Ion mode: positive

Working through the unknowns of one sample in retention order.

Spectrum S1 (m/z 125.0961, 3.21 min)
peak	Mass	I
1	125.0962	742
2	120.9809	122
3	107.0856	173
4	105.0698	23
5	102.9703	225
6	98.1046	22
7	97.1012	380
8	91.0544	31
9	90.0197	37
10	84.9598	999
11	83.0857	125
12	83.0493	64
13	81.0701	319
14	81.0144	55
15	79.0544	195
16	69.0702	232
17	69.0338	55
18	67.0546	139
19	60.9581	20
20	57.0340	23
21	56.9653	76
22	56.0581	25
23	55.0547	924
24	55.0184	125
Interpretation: Likely formula C8H12O ([M+H]+, ion C8H13O+).

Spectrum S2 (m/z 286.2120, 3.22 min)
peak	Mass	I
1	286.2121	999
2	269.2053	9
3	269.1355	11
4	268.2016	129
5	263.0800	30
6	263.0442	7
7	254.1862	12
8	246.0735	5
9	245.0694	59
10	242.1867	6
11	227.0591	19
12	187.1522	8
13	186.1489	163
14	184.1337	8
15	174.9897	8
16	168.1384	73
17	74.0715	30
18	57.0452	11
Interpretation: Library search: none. Formula candidates: C14H28N3O3+, score 0.93. Top candidate: [M+H]+ of C14H27N3O3. Precursor loses H2O to 268.2016. Fragments with one fitting formula: 74.0715 C2H8N3+, 57.0452 C2H5N2+.

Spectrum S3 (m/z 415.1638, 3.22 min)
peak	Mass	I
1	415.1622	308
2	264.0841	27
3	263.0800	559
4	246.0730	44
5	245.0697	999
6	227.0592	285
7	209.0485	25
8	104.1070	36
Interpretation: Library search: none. Formula candidates: C17H27N4O6S+, score 0.16.

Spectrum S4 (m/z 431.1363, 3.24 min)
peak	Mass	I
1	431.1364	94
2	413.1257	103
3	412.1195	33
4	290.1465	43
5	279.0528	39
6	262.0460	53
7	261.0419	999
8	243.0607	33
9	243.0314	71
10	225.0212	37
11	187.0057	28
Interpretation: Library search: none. Formula candidates: C21H24N2O6P+, score 0.43. Precursor loses H2O to 413.1257.

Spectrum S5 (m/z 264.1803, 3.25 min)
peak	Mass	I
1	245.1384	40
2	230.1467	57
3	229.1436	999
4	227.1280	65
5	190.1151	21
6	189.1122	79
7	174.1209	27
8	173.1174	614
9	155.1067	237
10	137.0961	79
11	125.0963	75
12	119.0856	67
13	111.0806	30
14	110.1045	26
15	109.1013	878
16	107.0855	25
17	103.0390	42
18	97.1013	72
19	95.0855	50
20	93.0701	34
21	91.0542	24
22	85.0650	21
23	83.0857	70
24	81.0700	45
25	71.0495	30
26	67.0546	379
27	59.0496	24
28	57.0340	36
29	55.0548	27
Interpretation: A weak lead: MG 9:1;O, C12H22O5, [M+NH4]+.

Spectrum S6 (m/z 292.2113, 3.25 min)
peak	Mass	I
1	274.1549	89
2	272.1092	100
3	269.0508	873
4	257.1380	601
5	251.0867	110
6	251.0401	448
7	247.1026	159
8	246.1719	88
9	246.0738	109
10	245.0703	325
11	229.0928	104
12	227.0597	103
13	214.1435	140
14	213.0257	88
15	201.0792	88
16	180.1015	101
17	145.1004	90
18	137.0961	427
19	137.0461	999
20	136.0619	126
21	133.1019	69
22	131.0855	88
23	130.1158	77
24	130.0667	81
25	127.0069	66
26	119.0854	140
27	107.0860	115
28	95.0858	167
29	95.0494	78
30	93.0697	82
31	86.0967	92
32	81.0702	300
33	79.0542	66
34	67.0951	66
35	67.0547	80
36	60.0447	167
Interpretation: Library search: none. No formula scored well. Fragments with one fitting formula: 133.1019 C10H13+, 131.0855 C10H11+, 107.0860 C8H11+, 95.0858 C7H11+, 86.0967 C5H12N+, 81.0702 C6H9+, 67.0547 C5H7+, 60.0447 C2H6NO+.

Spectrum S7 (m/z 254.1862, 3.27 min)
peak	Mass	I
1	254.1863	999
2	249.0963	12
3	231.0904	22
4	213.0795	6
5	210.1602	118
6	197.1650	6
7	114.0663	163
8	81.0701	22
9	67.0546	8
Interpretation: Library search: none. Formula candidates: C13H24N3O2+, score 0.69. Top candidate: [M+H]+ of C13H23N3O2. Fragments with one fitting formula: 114.0663 C4H8N3O+, 81.0701 C6H9+, 67.0546 C5H7+.

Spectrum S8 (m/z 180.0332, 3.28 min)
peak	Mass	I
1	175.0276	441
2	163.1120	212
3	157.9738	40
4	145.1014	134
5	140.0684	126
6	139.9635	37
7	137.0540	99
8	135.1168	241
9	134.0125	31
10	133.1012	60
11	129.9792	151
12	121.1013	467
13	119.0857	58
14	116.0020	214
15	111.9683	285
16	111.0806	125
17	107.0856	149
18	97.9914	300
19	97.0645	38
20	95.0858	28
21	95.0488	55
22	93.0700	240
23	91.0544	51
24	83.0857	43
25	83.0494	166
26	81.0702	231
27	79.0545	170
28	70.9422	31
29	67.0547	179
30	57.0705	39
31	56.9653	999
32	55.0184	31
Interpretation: Best ion formula, uncertain: C5H10NO4S+. The call may need more than this one scan. Some main peaks are unassigned, so the spectrum may be mixed.

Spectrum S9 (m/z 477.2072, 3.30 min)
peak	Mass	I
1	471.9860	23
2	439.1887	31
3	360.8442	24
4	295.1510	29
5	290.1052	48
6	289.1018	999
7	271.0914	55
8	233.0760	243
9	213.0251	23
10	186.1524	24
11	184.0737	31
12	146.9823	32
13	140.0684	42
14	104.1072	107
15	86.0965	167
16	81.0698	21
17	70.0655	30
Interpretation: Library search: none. No formula scored well. Fragments with one fitting formula: 104.1072 C5H14NO+, 86.0965 C5H12N+.

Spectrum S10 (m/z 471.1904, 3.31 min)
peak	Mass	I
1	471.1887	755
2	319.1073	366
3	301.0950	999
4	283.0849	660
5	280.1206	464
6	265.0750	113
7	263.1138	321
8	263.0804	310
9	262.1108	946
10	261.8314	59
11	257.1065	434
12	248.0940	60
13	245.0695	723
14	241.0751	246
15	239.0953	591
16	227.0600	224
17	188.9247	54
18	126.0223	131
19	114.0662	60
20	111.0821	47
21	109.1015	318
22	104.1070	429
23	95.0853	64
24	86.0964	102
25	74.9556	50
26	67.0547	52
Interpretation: Best ion formula, uncertain: C20H31N4O7S+. Another ion of the same compound would help confirm this.

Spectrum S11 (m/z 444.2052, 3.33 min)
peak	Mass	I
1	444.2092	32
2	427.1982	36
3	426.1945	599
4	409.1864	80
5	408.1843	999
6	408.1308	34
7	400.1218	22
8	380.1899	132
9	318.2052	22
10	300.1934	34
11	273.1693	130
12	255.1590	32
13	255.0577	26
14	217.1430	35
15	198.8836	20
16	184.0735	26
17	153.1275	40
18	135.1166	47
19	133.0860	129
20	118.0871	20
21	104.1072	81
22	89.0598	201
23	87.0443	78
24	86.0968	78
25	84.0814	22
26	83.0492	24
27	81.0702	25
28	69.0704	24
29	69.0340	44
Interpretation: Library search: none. Formula candidates: C21H34NO7S+, score 0.59. Precursor loses H2O to 426.1945, 2 H2O to 408.1843, CH2O2 + H2O to 380.1899. Fragments with one fitting formula: 104.1072 C5H14NO+, 89.0598 C4H9O2+, 87.0443 C4H7O2+, 86.0968 C5H12N+.

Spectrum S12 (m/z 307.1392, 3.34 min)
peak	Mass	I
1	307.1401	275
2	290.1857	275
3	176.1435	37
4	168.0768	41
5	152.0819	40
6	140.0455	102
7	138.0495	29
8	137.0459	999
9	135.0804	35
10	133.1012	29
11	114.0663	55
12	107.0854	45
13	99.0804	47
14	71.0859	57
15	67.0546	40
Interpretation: Likely formula C14H18N4O4 ([M+H]+, ion C14H19N4O4+).

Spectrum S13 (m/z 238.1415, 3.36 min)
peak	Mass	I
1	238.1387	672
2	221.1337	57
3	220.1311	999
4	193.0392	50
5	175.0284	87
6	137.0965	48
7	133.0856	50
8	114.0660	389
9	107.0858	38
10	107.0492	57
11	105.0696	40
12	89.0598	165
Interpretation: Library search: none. No formula scored well. Precursor loses H2O to 220.1311. Fragments with one fitting formula: 89.0598 C4H9O2+.

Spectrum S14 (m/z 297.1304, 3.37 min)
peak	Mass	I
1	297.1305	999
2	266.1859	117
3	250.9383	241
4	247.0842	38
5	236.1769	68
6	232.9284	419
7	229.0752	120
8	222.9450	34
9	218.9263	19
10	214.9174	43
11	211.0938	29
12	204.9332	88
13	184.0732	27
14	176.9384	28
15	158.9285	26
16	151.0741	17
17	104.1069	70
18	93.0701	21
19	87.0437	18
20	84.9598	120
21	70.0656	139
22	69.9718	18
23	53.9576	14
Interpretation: Likely inorganic or metal-containing ion.

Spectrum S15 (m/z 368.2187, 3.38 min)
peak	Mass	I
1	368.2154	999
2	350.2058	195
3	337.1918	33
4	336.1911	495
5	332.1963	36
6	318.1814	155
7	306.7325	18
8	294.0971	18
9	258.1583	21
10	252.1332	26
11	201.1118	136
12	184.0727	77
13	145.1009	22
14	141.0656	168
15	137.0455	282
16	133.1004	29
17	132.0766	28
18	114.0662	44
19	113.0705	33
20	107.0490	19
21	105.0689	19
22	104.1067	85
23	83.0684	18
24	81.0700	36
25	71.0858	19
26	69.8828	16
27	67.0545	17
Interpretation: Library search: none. No formula scored well. Fragments with one fitting formula: 141.0656 C6H9N2O2+, 133.1004 C10H13+, 114.0662 C4H8N3O+, 113.0705 C5H9N2O+, 104.1067 C5H14NO+, 81.0700 C6H9+.
